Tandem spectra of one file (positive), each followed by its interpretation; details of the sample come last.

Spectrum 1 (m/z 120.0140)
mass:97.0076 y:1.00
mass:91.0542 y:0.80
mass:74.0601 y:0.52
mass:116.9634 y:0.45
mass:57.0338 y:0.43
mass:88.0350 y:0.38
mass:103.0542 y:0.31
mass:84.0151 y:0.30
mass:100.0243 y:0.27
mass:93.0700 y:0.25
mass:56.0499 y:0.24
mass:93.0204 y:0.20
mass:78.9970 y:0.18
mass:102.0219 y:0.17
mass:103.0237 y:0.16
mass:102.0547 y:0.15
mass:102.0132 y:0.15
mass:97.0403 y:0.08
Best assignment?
No confident match or formula. RT = 2.0 min

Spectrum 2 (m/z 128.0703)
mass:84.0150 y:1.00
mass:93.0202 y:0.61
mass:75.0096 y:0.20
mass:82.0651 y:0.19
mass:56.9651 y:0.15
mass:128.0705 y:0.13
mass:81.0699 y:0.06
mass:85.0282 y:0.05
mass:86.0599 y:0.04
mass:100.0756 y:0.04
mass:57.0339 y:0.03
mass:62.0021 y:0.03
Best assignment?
Tentative composition C6H10NO2+. Possibly formed in the source. Some main peaks are unassigned, so the spectrum may be mixed. RT = 2.1 min

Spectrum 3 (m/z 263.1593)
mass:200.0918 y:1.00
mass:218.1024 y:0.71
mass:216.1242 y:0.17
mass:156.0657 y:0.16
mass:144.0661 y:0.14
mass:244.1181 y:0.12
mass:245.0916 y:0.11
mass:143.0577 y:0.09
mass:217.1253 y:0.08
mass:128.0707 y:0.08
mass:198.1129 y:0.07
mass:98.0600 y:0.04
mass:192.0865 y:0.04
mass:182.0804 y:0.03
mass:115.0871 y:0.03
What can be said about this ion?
Mass differences fit C2H7N to 218.1024. Fragments with one fitting formula: 128.0707 C6H10NO2+. Ranked ion formulas (unconfirmed): C11H23N2O5+ 0.33. RT = 1.9 min

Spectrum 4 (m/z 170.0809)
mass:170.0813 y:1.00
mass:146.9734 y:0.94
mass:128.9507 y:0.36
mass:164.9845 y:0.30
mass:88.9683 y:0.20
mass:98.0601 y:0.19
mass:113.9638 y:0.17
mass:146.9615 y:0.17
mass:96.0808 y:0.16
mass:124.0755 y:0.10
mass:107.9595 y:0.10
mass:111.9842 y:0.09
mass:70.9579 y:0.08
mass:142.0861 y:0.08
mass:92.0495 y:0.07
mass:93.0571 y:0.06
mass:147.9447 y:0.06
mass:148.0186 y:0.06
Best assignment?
Tentative composition C8H12NO3+. Another ion of the same compound would help confirm this. RT = 2.1 min

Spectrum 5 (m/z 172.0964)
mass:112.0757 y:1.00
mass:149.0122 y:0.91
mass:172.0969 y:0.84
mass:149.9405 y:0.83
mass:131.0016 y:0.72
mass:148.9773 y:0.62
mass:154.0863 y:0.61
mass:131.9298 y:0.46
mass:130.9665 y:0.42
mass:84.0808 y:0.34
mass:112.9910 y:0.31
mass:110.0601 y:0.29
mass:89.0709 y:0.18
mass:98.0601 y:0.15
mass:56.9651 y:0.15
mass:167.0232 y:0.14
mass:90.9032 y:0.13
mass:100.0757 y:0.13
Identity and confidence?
The ion is C8H14NO3+. Another ion of the same compound would help confirm this. Some main peaks are unassigned, so the spectrum may be mixed. RT = 1.9 min

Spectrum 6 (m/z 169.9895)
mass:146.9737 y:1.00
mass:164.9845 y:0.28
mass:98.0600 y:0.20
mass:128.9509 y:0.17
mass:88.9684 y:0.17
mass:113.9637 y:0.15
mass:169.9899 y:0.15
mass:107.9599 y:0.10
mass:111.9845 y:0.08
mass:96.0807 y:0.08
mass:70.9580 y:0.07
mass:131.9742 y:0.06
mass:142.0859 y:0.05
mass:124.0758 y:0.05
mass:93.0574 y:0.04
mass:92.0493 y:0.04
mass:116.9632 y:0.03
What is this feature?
Likely inorganic or metal-containing ion. RT = 2.0 min

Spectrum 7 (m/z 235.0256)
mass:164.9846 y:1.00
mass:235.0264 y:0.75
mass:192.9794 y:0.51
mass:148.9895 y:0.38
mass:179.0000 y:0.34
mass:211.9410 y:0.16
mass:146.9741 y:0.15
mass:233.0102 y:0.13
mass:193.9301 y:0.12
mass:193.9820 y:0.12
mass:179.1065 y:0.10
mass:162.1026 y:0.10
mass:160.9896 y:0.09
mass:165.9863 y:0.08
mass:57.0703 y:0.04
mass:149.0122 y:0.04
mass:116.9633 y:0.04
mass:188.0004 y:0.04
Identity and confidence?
Probably not a sample metabolite as such: iron adduct ion, FeC7H15O5+. This scan alone may not settle the call. RT = 1.9 min

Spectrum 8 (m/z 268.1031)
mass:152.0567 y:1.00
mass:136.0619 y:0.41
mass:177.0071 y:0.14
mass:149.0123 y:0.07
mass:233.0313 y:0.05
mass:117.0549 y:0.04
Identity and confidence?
Tentatively 2'-Deoxyguanosine, N=c1nc(O)c2ncn(C3CC(O)C(CO)O3)c2[nH]1 or a related isomer (C10H13N5O4, [M+H]+). Likely class: Purine nucleosides. RT = 1.9 min.
Annotated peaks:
  117.0549: C5H9O3+ (loss of C5H5N5O)
  136.0619: C5H6N5+ (loss of C5H8O4)
  152.0567: C5H6N5O+ (loss of C5H8O3)
Candidates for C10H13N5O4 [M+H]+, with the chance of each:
  2'-Deoxyguanosine, N=c1nc(O)c2ncn(C3CC(O)C(CO)O3)c2[nH]1: 0.38
  something else: 0.62

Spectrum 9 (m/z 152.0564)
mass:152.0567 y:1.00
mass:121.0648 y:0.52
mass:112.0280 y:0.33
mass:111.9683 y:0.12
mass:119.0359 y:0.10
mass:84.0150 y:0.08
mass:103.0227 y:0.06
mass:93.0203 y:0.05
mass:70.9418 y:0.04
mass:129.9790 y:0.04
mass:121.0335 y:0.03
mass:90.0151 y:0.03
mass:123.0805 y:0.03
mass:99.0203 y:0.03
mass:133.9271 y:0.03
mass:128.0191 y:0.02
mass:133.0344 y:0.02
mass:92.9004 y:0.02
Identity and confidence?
Likely inorganic or metal-containing ion. This scan alone may not settle the call. RT = 1.8 min

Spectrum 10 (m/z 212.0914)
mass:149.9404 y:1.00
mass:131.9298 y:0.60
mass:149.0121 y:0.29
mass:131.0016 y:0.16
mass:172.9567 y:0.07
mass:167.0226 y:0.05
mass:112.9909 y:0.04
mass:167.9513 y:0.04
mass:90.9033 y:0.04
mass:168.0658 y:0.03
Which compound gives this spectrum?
Tentative composition C10H14NO4+. This scan alone may not settle the call. Some main peaks are unassigned, so the spectrum may be mixed. RT = 2.2 min

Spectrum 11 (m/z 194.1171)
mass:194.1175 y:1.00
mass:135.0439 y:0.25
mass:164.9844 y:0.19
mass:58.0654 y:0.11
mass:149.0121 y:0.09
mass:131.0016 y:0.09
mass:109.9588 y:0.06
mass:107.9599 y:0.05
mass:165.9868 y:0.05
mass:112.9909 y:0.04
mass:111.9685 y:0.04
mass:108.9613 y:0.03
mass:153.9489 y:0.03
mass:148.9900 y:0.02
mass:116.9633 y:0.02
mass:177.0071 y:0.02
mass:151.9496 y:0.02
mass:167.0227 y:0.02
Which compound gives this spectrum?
Tentative composition C11H16NO2+. RT = 2.0 min

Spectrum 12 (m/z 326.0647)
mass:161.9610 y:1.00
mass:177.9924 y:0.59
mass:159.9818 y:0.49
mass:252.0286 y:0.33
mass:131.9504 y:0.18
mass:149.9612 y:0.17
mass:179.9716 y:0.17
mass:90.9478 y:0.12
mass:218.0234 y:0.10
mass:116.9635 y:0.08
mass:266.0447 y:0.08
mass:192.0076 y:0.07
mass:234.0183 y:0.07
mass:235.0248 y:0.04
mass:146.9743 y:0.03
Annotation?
Probably not a sample metabolite as such: iron adduct ion, FeC10H22O8+. RT = 1.9 min

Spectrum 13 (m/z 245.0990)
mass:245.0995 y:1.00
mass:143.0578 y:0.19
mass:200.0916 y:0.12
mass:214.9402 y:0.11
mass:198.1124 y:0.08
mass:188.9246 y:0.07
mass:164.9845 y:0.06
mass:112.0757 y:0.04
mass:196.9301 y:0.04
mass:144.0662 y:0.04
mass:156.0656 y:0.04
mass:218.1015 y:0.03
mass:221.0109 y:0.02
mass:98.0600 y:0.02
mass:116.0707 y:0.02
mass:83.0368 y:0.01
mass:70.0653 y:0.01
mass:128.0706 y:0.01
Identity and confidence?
Fragments with one fitting formula: 128.0706 C6H10NO2+, 112.0757 C6H10NO+, 98.0600 C5H8NO+. RT = 2.0 min

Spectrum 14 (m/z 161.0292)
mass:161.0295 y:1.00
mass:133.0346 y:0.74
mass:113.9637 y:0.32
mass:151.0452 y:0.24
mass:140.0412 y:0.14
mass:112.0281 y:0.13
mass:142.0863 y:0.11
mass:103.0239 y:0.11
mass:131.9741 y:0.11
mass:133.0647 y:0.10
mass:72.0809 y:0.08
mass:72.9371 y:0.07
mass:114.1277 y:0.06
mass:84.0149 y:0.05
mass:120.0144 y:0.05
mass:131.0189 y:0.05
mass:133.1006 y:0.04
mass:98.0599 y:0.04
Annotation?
Mass differences fit CO to 133.0346. RT = 2.0 min

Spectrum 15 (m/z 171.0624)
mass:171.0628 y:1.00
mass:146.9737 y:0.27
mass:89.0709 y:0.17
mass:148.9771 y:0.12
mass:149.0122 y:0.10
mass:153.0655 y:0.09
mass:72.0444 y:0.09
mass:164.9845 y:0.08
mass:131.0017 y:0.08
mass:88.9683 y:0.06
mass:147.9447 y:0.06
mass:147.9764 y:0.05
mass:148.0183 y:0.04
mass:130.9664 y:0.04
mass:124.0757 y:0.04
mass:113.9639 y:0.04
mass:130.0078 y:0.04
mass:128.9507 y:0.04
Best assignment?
Tentative composition C6H12NaO4+. Another ion of the same compound would help confirm this. RT = 1.8 min

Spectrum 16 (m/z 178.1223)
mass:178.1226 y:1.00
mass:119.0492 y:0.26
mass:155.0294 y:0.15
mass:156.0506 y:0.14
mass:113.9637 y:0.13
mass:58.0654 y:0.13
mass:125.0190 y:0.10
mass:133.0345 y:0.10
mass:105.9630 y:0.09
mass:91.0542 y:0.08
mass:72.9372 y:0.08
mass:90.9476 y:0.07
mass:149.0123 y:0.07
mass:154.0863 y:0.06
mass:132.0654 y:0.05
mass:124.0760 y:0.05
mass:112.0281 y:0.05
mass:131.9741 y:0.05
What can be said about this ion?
Tentative composition C11H16NO+. RT = 2.0 min

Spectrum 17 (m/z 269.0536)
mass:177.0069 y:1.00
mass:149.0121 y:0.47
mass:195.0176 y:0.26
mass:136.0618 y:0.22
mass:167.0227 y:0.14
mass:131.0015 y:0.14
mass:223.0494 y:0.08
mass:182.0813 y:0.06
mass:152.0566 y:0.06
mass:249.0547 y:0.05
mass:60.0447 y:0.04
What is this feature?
Likely metal adduct ion. This scan alone may not settle the call. RT = 2.0 min

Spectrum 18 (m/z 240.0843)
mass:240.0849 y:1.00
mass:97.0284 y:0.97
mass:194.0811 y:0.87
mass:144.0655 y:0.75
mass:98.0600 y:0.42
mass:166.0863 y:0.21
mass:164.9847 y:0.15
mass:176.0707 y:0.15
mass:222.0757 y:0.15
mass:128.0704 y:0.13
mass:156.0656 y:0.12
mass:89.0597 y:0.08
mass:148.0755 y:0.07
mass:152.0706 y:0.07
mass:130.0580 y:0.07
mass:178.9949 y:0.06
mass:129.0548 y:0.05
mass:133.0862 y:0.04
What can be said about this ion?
Mass differences fit H2O to 222.0757. Fragments with one fitting formula: 156.0656 C7H10NO3+, 144.0655 C6H10NO3+, 128.0704 C6H10NO2+, 98.0600 C5H8NO+, 97.0284 C5H5O2+, 89.0597 C4H9O2+. RT = 2.2 min

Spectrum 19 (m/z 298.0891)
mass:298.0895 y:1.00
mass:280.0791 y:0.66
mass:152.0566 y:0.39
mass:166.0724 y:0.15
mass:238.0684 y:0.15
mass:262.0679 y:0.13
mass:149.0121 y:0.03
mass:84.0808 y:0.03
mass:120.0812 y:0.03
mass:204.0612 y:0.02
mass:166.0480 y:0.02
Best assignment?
Tentative composition C11H17NNaO7+. RT = 2.2 min.
Annotated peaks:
  238.0684: C9H13NNaO5+ (loss of C2H4O2)
  280.0791: C11H15NNaO6+ (loss of H2O)
  298.0895: C11H17NNaO7+ precursor
Candidates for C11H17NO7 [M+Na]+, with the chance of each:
  CC(=O)NC1C(O)C=C(C=O)OC1C(O)C(O)CO: 0.08
  C=CC(=O)N(C(C)=O)C1C(O)OC(CO)C(O)C1O: 0.06
  CC(=O)NC1C(O)C=C(C(=O)O)OC1C(O)CCO (in silico): 0.05
  something else: 0.81

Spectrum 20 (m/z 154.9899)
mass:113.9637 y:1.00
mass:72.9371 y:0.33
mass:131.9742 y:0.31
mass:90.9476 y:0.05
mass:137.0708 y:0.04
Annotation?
Likely inorganic or metal-containing ion. RT = 2.0 min

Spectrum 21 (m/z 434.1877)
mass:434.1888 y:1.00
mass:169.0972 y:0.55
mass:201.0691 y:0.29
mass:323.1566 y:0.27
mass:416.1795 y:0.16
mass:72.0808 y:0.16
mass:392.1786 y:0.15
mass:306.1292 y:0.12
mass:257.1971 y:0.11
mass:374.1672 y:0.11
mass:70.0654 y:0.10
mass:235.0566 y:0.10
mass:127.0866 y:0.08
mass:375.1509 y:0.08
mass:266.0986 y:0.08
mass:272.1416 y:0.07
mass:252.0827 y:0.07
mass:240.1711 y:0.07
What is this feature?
Ion C17H32N5O4S2+, likely [M+H]+ of C17H31N5O4S2; structure open. This scan alone may not settle the call. RT = 2.0 min.
Annotated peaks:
  70.0654: C4H8N+
  72.0808: C4H10N+
  127.0866: C6H11N2O+
  169.0972: C8H13N2O2+
  240.1711: C12H22N3O2+ (loss of C5H10N2O2S2)
  252.0827: C8H18N3O2S2+ (loss of C9H14N2O2)
  257.1971: C12H25N4O2+ (loss of C5H7NO2S2)
  266.0986: C9H20N3O2S2+ (loss of C8H12N2O2)
  323.1566: C12H27N4O2S2+ (loss of C5H5NO2)
  374.1672: C15H28N5O2S2+ (loss of C2H4O2)
  375.1509: C15H27N4O3S2+ (loss of C2H5NO)
  392.1786: C15H30N5O3S2+ (loss of C2H2O)
  416.1795: C17H30N5O3S2+ (loss of H2O)
  434.1888: C17H32N5O4S2+ precursor

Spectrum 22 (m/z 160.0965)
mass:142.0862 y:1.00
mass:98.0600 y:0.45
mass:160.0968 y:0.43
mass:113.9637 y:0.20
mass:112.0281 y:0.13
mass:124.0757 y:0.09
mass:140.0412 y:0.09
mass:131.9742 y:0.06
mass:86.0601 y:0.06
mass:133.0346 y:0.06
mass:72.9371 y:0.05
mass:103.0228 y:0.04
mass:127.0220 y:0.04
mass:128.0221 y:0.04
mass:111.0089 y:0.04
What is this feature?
Tentative composition C7H14NO3+. Another ion of the same compound would help confirm this. RT = 1.8 min.
Annotated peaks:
  86.0601: C4H8NO+ (loss of C3H6O2)
  98.0600: C5H8NO+ (loss of C2H6O2)
  124.0757: C7H10NO+ (loss of 2 H2O)
  142.0862: C7H12NO2+ (loss of H2O)
  160.0968: C7H14NO3+ precursor

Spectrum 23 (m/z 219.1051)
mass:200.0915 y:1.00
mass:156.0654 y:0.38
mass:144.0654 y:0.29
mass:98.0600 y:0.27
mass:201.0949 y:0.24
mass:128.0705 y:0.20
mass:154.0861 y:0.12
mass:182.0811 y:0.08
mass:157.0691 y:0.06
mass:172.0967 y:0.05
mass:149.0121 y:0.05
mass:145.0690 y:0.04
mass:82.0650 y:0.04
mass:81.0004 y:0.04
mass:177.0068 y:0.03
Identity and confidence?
Ion C9H16NO5+, likely [M+H]+ of C9H15NO5; structure open. The selected precursor is its M+1 isotope peak. RT = 2.1 min

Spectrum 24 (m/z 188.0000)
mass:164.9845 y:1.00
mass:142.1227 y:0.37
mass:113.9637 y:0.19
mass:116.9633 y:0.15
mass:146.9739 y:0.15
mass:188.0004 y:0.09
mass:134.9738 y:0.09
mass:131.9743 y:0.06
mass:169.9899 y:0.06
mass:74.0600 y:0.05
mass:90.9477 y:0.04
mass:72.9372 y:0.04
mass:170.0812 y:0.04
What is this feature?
Likely inorganic or metal-containing ion. RT = 2.0 min

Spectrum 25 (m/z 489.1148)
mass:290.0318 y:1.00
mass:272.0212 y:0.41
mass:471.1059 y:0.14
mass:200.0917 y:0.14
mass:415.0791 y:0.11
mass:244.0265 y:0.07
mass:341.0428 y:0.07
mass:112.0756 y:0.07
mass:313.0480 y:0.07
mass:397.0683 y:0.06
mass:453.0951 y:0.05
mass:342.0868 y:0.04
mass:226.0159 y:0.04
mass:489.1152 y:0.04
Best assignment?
Mass differences fit H2O to 471.1059. Fragments with one fitting formula: 112.0756 C6H10NO+. RT = 1.9 min

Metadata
Organism or sample type: Mandrillus sphinx
Mass spectrometer: Q Exactive
Preparation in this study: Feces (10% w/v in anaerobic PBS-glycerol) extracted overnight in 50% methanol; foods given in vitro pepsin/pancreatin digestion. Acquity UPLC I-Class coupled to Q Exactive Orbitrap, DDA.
Material: feces
Method: LC-MS/MS, Q Exactive, DDA
Extract: 50% methanol
Title: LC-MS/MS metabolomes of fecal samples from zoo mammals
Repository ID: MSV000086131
